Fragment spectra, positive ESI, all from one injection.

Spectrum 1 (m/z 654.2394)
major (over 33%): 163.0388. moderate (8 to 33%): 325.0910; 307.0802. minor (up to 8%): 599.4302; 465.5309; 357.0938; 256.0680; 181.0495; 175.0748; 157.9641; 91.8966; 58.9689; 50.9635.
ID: Likely formula C30H36O15 ([M+NH4]+, ion C30H40NO15+). Retention time: 297 s.
Peak assignments: m/z 163.0388 C9H7O3+; m/z 175.0748 C11H11O2+; m/z 181.0495 C9H9O4+; m/z 325.0910 C15H17O8+

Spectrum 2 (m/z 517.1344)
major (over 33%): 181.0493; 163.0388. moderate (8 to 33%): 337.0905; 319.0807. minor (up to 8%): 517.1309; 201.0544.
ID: Likely formula C25H24O12 ([M+H]+, ion C25H25O12+). Retention time: 300 s.
Peak assignments: m/z 163.0388 C9H7O3+; m/z 181.0493 C9H9O4+; m/z 319.0807 C16H15O7+; m/z 517.1309 precursor
Possible structures (probability): Isochlorogenic acid A, O=C(C=Cc1ccc(O)c(O)c1)OC1CC(O)(C(=O)O)CC(OC(=O)C=Cc2ccc(O)c(O)c2)C1O as [M+H]+ 0.22; COc1cc(C(=O)OC2CC(O)(C(=O)O)CC(O)C2OC(=O)C=Cc2ccc(O)c(O)c2)cc(OC)c1O as [M+H-H2O]+ 0.10; COc1cc(C(=O)OC2C(O)CC(O)(C(=O)O)CC2OC(=O)C=Cc2ccc(O)c(O)c2)cc(OC)c1O as [M+H-H2O]+ 0.08; COc1cc(C(=O)OC2C=C(C(=O)O)CC(OC(=O)C=Cc3ccc(O)c(O)c3)C2O)cc(OC)c1O as [M+H]+ (in silico) 0.03; other 0.57

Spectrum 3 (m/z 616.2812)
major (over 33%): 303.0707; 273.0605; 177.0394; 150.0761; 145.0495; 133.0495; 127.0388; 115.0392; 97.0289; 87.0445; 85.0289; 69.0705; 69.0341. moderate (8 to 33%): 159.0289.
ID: Ion formula probably C25H46NO16+. Retention time: 301 s.
Peak assignments: m/z 69.0341 C4H5O+; m/z 69.0705 C5H9+; m/z 85.0289 C4H5O2+; m/z 87.0445 C4H7O2+; m/z 97.0289 C5H5O2+; m/z 115.0392 C5H7O3+; m/z 127.0388 C6H7O3+; m/z 133.0495 C5H9O4+; m/z 145.0495 C6H9O4+; m/z 150.0761 C5H12NO4+; m/z 159.0289 C6H7O5+; m/z 177.0394 C6H9O6+; m/z 273.0605 C11H13O8+; m/z 303.0707 C12H15O9+

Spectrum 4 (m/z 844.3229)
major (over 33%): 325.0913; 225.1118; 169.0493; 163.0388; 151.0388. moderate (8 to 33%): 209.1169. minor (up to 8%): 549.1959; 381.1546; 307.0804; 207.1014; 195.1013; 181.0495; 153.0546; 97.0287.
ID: Ion formula probably C36H55NNaO20+. This ion alone may not settle the call. Retention time: 306 s.
Peak assignments: m/z 151.0388 C8H7O3+; m/z 153.0546 C8H9O3+; m/z 163.0388 C9H7O3+; m/z 169.0493 C8H9O4+; m/z 195.1013 C11H15O3+; m/z 207.1014 C12H15O3+; m/z 209.1169 C12H17O3+; m/z 225.1118 C12H17O4+; m/z 325.0913 C15H17O8+

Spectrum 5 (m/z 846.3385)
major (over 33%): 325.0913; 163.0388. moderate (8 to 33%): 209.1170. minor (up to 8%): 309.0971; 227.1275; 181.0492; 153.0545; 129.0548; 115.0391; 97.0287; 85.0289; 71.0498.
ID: Likely formula C38H52O20 ([M+NH4]+, ion C38H56NO20+). Retention time: 309 s.
Peak assignments: m/z 85.0289 C4H5O2+; m/z 129.0548 C6H9O3+; m/z 163.0388 C9H7O3+; m/z 209.1170 C12H17O3+; m/z 227.1275 C12H19O4+; m/z 325.0913 C15H17O8+

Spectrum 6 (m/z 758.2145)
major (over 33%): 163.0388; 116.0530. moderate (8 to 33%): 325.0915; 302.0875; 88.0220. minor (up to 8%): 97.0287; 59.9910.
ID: Formula: undetermined. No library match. Retention time: 311 s.

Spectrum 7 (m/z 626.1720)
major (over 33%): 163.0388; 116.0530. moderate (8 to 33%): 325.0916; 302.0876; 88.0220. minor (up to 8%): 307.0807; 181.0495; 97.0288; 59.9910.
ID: Formula candidates: C28H36NO11S2+ 0.59. Assuming C28H36NO11S2+: assigned ions: 325.0916 C15H17O8+, 163.0388 C9H7O3+, 116.0530 C5H10NS+, 88.0220 C3H6NS+. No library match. Retention time: 311 s.

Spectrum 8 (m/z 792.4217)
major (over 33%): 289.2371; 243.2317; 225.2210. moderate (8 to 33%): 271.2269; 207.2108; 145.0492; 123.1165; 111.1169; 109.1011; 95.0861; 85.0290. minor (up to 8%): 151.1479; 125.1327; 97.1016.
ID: Low-mass fragments fit 151.1479 C11H19+, 125.1327 C9H17+, 123.1165 C9H15+, 111.1169 C8H15+, 109.1011 C8H13+, 97.1016 C7H13+. Formula: undetermined. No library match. Retention time: 311 s.

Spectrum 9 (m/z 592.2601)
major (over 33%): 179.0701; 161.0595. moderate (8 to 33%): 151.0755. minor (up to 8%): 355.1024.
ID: Likely formula C26H38O14 ([M+NH4]+, ion C26H42NO14+). This scan alone may not settle the call. Retention time: 314 s.
Peak assignments: m/z 151.0755 C9H11O2+; m/z 161.0595 C10H9O2+; m/z 179.0701 C10H11O3+

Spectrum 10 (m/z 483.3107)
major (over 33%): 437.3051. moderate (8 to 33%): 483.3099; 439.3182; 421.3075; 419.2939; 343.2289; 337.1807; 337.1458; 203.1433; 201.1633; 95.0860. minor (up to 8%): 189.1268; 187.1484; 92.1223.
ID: Ion formula probably C30H43O5+. This ion alone may not settle the call. Retention time: 314 s.
Peak assignments: m/z 95.0860 C7H11+; m/z 187.1484 C14H19+; m/z 189.1268 C13H17O+; m/z 201.1633 C15H21+; m/z 203.1433 C14H19O+; m/z 337.1807 C22H25O3+; m/z 419.2939 C29H39O2+; m/z 437.3051 C29H41O3+; m/z 483.3099 precursor

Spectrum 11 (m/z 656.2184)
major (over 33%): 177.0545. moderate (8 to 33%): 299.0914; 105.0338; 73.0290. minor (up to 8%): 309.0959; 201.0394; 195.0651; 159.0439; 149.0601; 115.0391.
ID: Likely formula C29H34O16 ([M+NH4]+, ion C29H38NO16+). Retention time: 315 s.
Peak assignments: m/z 73.0290 C3H5O2+; m/z 105.0338 C7H5O+; m/z 159.0439 C10H7O2+; m/z 177.0545 C10H9O3+; m/z 299.0914 C17H15O5+

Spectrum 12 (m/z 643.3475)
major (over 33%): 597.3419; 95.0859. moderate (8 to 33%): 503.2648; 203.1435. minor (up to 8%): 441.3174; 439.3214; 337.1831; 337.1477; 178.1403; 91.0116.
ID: Ion formula probably C36H51O10+. Retention time: 317 s.
Peak assignments: m/z 95.0859 C7H11+; m/z 203.1435 C14H19O+; m/z 439.3214 C29H43O3+; m/z 503.2648 C28H39O8+; m/z 597.3419 C35H49O8+

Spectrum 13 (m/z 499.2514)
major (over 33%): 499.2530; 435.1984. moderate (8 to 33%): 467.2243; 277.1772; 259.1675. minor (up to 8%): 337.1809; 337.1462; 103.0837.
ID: Ion formula probably C23H40NaO10+. Retention time: 318 s.
Peak assignments: m/z 259.1675 C15H24NaO2+; m/z 277.1772 C15H26NaO3+; m/z 467.2243 C22H36NaO9+; m/z 499.2530 precursor

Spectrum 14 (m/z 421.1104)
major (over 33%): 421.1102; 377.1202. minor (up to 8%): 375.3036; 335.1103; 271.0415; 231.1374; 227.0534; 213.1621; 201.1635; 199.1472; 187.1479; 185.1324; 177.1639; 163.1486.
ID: Likely formula C18H22O10 ([M+Na]+, ion C18H22NaO10+). Retention time: 319 s.
Peak assignments: m/z 163.1486 C12H19+; m/z 185.1324 C14H17+; m/z 187.1479 C14H19+; m/z 227.0534 C8H12NaO6+; m/z 231.1374 C15H19O2+; m/z 335.1103 C15H20NaO7+; m/z 377.1202 C17H22NaO8+; m/z 421.1102 precursor

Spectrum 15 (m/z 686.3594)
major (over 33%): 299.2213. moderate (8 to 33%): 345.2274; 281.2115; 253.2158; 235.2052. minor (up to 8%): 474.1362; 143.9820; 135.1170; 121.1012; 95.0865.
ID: Formula candidates: C30H56NO16+ 0.82. Top candidate: [M+NH4]+ of C30H52O16. Assuming C30H56NO16+: main product ions: 345.2274 C18H33O6+, 299.2213 C17H31O4+, 281.2115 C17H29O3+, 253.2158 C16H29O2+, 235.2052 C16H27O+, 135.1170 C10H15+. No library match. Retention time: 326 s.

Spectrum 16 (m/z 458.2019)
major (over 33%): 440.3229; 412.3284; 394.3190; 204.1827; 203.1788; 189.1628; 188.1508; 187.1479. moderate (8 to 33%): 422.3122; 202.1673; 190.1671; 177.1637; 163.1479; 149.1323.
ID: Composition C21H32NO10+; not identified further. This scan alone may not settle the call. Much of the strong signal is not assigned to this ion. Retention time: 329 s.

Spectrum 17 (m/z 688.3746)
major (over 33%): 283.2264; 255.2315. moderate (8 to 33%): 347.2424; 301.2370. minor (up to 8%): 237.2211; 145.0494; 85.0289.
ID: Formula candidates: C30H58NO16+ 0.78; C43H50N3O5+ 0.19. Top candidate: [M+NH4]+ of C30H54O16. Assuming C30H58NO16+: fragment formulas: 347.2424 C18H35O6+, 301.2370 C17H33O4+, 283.2264 C17H31O3+, 255.2315 C16H31O2+. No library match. Retention time: 330 s.

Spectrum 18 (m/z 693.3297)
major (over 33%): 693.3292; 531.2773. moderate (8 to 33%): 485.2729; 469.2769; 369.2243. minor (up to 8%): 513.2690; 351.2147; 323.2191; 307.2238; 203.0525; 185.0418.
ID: Mass differences fit C6H10O5 to 531.2773, C12H20O10 to 369.2243. Formula: undetermined. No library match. Retention time: 330 s.

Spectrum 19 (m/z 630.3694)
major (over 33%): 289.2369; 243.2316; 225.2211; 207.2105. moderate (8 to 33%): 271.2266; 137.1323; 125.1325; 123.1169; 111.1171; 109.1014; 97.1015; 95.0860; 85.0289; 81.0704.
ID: Formula candidates: C28H56NO14+ 0.75. Top candidate: [M+NH4]+ of C28H52O14. Assuming C28H56NO14+: fragment formulas: 289.2369 C16H33O4+, 271.2266 C16H31O3+, 243.2316 C15H31O2+, 225.2211 C15H29O+, 207.2105 C15H27+, 137.1323 C10H17+, 125.1325 C9H17+, 123.1169 C9H15+, 111.1171 C8H15+, 109.1014 C8H13+, 97.1015 C7H13+, 95.0860 C7H11+, 85.0289 C4H5O2+, 81.0704 C6H9+. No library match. Retention time: 331 s.

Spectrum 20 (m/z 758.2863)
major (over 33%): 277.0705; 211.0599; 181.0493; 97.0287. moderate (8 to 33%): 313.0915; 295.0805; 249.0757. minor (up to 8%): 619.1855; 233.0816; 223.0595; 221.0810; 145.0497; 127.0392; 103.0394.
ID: Likely formula C34H44O18 ([M+NH4]+, ion C34H48NO18+). Retention time: 333 s.
Peak assignments: m/z 97.0287 C5H5O2+; m/z 145.0497 C6H9O4+; m/z 181.0493 C9H9O4+; m/z 211.0599 C10H11O5+; m/z 221.0810 C12H13O4+; m/z 233.0816 C13H13O4+; m/z 249.0757 C13H13O5+; m/z 277.0705 C14H13O6+; m/z 295.0805 C14H15O7+; m/z 313.0915 C14H17O8+; m/z 619.1855 C26H35O17+

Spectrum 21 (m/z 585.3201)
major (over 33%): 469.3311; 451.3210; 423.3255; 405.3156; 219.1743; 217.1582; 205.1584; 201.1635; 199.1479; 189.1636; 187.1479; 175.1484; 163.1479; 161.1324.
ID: Low-mass fragments fit 163.1479 C12H19+, 161.1324 C12H17+. Formula: undetermined. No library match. Retention time: 334 s.

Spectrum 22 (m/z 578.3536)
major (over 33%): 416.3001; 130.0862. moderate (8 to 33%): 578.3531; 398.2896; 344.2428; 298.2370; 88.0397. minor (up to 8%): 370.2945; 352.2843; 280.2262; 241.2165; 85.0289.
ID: Ion formula probably C28H52NO11+. Retention time: 336 s.
Peak assignments: m/z 88.0397 C3H6NO2+; m/z 130.0862 C6H12NO2+; m/z 298.2370 C17H32NO3+; m/z 344.2428 C18H34NO5+; m/z 352.2843 C21H38NO3+; m/z 370.2945 C21H40NO4+; m/z 398.2896 C22H40NO5+; m/z 416.3001 C22H42NO6+; m/z 578.3531 precursor

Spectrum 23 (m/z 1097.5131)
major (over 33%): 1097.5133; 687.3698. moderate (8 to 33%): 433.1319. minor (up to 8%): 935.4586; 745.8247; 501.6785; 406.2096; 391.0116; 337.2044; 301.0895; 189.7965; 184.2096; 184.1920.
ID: Likely 3-Glu-28-Xyl(1-4)Rha(1-2)Ara Medicagenic acid (NMR), CC1OC(OC2C(OC(=O)C34CCC(C)(C)CC3C3=CCC5C6(C)CC(O)C(OC7OC(CO)C(O)C(O)C7O)C(C)(C(=O)O)C6CCC5(C)C3(C)CC4)OCC(O)C2O)C(O)C(O)C1OC1OCC(O)C(O)C1O or a close isomer (C52H82O23, [M+Na]+). Retention time: 340 s.
Peak assignments: m/z 301.0895 C11H18NaO8+; m/z 391.0116 C11H12NaO14+; m/z 433.1319 C16H26NaO12+; m/z 687.3698 C36H56NaO11+; m/z 1097.5133 precursor
Possible structures for C52H82O23 [M+Na]+ (probability): 3-Glu-28-Xyl(1-4)Rha(1-2)Ara Medicagenic acid (NMR), CC1OC(OC2C(OC(=O)C34CCC(C)(C)CC3C3=CCC5C6(C)CC(O)C(OC7OC(CO)C(O)C(O)C7O)C(C)(C(=O)O)C6CCC5(C)C3(C)CC4)OCC(O)C2O)C(O)C(O)C1OC1OCC(O)C(O)C1O 0.77; CC1OC(OC2C(OC(=O)C34CCC(C)(C)CC3C3=CCC5C6(C)CC(O)C(OC7OC(CO)C(O)C(O)C7O)C(C)(C(=O)O)C6CCC5(C)C3(C)CC4)OC(CO)C2O)C(O)C(O)C1OC1OC(CO)C(O)C1O 0.08; other 0.15

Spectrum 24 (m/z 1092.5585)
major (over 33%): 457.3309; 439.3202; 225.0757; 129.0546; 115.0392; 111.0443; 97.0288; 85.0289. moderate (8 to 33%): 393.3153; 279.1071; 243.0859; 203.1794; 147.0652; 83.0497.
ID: Likely 3-Glu-28-Xyl(1-4)Rha(1-2)Ara Medicagenic acid (NMR), CC1OC(OC2C(OC(=O)C34CCC(C)(C)CC3C3=CCC5C6(C)CC(O)C(OC7OC(CO)C(O)C(O)C7O)C(C)(C(=O)O)C6CCC5(C)C3(C)CC4)OCC(O)C2O)C(O)C(O)C1OC1OCC(O)C(O)C1O or a close isomer (C52H82O23, [M+NH4]+). Retention time: 340 s.
Peak assignments: m/z 83.0497 C5H7O+; m/z 85.0289 C4H5O2+; m/z 97.0288 C5H5O2+; m/z 111.0443 C6H7O2+; m/z 115.0392 C5H7O3+; m/z 129.0546 C6H9O3+; m/z 147.0652 C6H11O4+; m/z 203.1794 C15H23+; m/z 225.0757 C11H13O5+; m/z 243.0859 C11H15O6+; m/z 279.1071 C11H19O8+; m/z 393.3153 C28H41O+; m/z 439.3202 C29H43O3+; m/z 457.3309 C29H45O4+
Possible structures for C52H82O23 [M+NH4]+ (probability): 3-Glu-28-Xyl(1-4)Rha(1-2)Ara Medicagenic acid (NMR), CC1OC(OC2C(OC(=O)C34CCC(C)(C)CC3C3=CCC5C6(C)CC(O)C(OC7OC(CO)C(O)C(O)C7O)C(C)(C(=O)O)C6CCC5(C)C3(C)CC4)OCC(O)C2O)C(O)C(O)C1OC1OCC(O)C(O)C1O 0.24; other 0.76

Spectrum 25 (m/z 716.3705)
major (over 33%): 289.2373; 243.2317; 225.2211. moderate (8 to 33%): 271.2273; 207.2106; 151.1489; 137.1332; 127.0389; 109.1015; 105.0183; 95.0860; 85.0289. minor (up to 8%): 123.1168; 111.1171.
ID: Formula candidates: C31H58NO17+ 0.52. Top candidate: [M+NH4]+ of C31H54O17. Assuming C31H58NO17+: main product ions: 289.2373 C16H33O4+, 271.2273 C16H31O3+, 243.2317 C15H31O2+, 225.2211 C15H29O+, 207.2106 C15H27+, 151.1489 C11H19+, 137.1332 C10H17+, 127.0389 C6H7O3+, 123.1168 C9H15+, 111.1171 C8H15+, 109.1015 C8H13+, 105.0183 C3H5O4+, 95.0860 C7H11+, 85.0289 C4H5O2+. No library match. Retention time: 343 s.

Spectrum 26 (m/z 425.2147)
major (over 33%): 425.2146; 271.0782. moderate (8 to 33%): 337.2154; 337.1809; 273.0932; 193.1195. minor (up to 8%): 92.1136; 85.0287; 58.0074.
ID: Ion formula probably C20H34NaO8+. Retention time: 343 s.
Peak assignments: m/z 85.0287 C4H5O2+; m/z 193.1195 C10H18NaO2+; m/z 271.0782 C10H16NaO7+; m/z 425.2146 precursor

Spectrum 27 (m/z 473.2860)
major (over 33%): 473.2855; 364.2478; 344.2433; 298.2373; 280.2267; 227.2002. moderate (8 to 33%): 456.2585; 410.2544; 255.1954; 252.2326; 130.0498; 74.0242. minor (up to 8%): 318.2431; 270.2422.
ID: Ion formula probably C23H41N2O8+. Retention time: 346 s.
Peak assignments: m/z 74.0242 C2H4NO2+; m/z 130.0498 C5H8NO3+; m/z 227.2002 C14H27O2+; m/z 252.2326 C16H30NO+; m/z 255.1954 C15H27O3+; m/z 270.2422 C16H32NO2+; m/z 280.2267 C17H30NO2+; m/z 298.2373 C17H32NO3+; m/z 318.2431 C20H32NO2+; m/z 344.2433 C18H34NO5+; m/z 364.2478 C21H34NO4+; m/z 410.2544 C22H36NO6+; m/z 456.2585 C23H38NO8+; m/z 473.2855 precursor

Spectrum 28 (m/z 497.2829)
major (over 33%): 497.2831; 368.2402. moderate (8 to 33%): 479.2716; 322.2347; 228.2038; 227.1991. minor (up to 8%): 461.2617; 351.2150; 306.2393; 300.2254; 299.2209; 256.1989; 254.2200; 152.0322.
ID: Ion formula probably C23H42N2NaO8+. Retention time: 350 s.
Peak assignments: m/z 322.2347 C17H33NNaO3+; m/z 368.2402 C18H35NNaO5+; m/z 479.2716 C23H40N2NaO7+; m/z 497.2831 precursor

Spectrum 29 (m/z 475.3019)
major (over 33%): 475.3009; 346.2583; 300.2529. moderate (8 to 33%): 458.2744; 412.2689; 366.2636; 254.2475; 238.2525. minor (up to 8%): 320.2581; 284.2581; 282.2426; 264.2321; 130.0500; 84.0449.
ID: Ion formula probably C23H43N2O8+. Retention time: 350 s.
Peak assignments: m/z 238.2525 C16H32N+; m/z 254.2475 C16H32NO+; m/z 282.2426 C17H32NO2+; m/z 300.2529 C17H34NO3+; m/z 346.2583 C18H36NO5+; m/z 366.2636 C21H36NO4+; m/z 412.2689 C22H38NO6+; m/z 458.2744 C23H40NO8+; m/z 475.3009 precursor

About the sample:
Organism or sample type: Rotheca myricoides
Instrument: Orbitrap Fusion
This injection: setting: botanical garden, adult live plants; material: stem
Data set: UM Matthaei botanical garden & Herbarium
